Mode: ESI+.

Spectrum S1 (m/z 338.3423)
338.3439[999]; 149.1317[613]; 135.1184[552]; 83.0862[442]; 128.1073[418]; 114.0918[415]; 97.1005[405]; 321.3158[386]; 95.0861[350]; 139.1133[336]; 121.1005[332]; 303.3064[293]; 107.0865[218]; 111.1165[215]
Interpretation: A weak lead: FA 22:1 amide, C22H43NO, [M+H]+. Estimated probability 0.56. RT 584 s.
Peaks: 338.3439: C22H44NO+ precursor; 321.3158: C22H41O+ loss of NH3; 303.3064: C22H39+ loss of H2O + NH3; 149.1317: C11H17+; 128.1073: C7H14NO+; 121.1005: C9H13+; 114.0918: C6H12NO+; 111.1165: C8H15+; 107.0865: C8H11+; 97.1005: C7H13+; 95.0861: C7H11+; 83.0862: C6H11+

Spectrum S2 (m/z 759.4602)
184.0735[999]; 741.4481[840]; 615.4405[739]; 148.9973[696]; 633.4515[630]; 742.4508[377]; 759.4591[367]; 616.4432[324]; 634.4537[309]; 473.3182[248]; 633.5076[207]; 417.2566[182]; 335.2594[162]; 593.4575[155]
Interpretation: Losses from the precursor: H2O to 741.4481. Ranked ion formulas (unconfirmed): C45H63N2O8+ 0.27. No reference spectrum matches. RT 588 s.

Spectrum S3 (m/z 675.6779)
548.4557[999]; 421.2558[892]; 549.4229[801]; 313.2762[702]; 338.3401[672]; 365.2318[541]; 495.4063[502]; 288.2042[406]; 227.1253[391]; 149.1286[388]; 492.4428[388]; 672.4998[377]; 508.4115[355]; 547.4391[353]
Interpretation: Ion formula C44H87N2O2+; adduct and structure open. This scan alone may not settle the call. Much of the strong signal is not assigned to this ion. RT 588 s.

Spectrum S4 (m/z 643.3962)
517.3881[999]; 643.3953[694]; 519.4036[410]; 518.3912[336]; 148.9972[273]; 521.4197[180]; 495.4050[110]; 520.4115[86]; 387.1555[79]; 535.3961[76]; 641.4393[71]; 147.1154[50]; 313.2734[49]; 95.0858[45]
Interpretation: Best ion formula, uncertain: C32H61NaO9P+. Estimated probability 0.62. RT 593 s.
Peaks: 643.3953: C32H61NaO9P+ precursor; 521.4197: C30H58NaO5+; 519.4036: C30H56NaO5+; 517.3881: C30H54NaO5+; 387.1555: C16H29NaO7P+; 313.2734: C19H37O3+; 148.9972: C2H7NaO4P+; 95.0858: C7H11+

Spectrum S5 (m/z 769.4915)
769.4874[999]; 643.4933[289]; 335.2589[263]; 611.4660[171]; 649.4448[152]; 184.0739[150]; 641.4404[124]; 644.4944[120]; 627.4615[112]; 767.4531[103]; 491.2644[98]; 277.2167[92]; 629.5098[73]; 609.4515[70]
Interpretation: No confident formula. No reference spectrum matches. RT 593 s.

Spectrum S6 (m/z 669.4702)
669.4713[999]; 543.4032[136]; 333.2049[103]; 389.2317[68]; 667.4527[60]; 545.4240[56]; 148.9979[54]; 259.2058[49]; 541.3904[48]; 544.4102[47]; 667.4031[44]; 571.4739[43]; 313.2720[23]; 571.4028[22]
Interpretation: No confident formula. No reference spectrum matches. RT 595 s.

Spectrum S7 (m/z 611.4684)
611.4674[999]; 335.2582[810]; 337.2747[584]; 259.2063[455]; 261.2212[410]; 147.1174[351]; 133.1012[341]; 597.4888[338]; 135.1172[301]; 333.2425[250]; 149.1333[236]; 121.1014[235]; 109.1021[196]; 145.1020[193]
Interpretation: Best ion formula, uncertain: C39H63O5+. RT 597 s.
Peaks: 611.4674: C39H63O5+ precursor; 337.2747: C21H37O3+; 335.2582: C21H35O3+; 333.2425: C21H33O3+; 261.2212: C18H29O+; 259.2063: C18H27O+; 149.1333: C11H17+; 147.1174: C11H15+; 145.1020: C11H13+; 135.1172: C10H15+; 133.1012: C10H13+; 121.1014: C9H13+; 109.1021: C8H13+

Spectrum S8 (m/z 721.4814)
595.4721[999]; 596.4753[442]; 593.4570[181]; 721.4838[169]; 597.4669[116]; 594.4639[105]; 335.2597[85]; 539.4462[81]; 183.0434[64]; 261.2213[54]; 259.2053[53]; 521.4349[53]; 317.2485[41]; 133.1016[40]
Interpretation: Tentatively CCC=CCC=CCC=CCC=CCCCCC(=O)OC(COC(=O)CCCCCCCC=CCC=CCCCCC)COP(=O)(O)OCC or a related isomer (C41H69O8P, [M+H]+). Estimated probability 0.51. RT 599 s.
Peaks: 721.4838: C41H70O8P+ precursor; 597.4669: C35H66O5P+; 335.2597: C21H35O3+; 317.2485: C21H33O2+; 261.2213: C18H29O+; 259.2053: C18H27O+; 183.0434: C12H7O2+; 133.1016: C10H13+
Possible structures for C41H69O8P [M+H]+ (probability): 51% CCC=CCC=CCC=CCC=CCCCCC(=O)OC(COC(=O)CCCCCCCC=CCC=CCCCCC)COP(=O)(O)OCC; 4% CCC=CCC=CCC=CCCCCCCCCCC(=O)OC(COC(=O)CCCCCC=CCC=CCC=CCC)COP(=O)(O)OCC; 45% not listed

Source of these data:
Source given for the study: food metagenome
Mass spectrometer: maXis
This injection: method: C18 RP-UHPLC, maXis Impact QTOF, positive mode; treatment: raw; extract: ethanol; material: brussel sprout
Data set: Qiime2 Metabolomics Plugin - Tutorial - Categorical Data
Tags: categorical data, food
